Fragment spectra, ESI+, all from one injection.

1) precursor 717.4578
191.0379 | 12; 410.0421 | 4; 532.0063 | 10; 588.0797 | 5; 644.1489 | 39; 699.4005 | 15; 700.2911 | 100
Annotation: Best ion formula, uncertain: C42H61N4O6+. This scan alone may not settle the call. Some main peaks are unassigned, so the spectrum may be mixed. It comes off at 10.4 min.

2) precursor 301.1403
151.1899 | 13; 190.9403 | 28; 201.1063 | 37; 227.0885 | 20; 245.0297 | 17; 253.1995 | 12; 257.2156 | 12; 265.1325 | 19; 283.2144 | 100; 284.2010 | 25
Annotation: Ion formula C16H22NaO4+; adduct and structure open. Another ion of the same compound would help confirm this. It comes off at 10.5 min.

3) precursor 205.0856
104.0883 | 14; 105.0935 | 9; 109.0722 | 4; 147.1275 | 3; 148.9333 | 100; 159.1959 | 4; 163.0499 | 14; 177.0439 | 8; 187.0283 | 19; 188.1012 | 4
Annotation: Best ion formula, uncertain: C12H13O3+. This scan alone may not settle the call. Some main peaks are unassigned, so the spectrum may be mixed. It comes off at 10.6 min.

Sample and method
Sample origin: Homo sapiens
Instrument: LTQ Velos ETD
Study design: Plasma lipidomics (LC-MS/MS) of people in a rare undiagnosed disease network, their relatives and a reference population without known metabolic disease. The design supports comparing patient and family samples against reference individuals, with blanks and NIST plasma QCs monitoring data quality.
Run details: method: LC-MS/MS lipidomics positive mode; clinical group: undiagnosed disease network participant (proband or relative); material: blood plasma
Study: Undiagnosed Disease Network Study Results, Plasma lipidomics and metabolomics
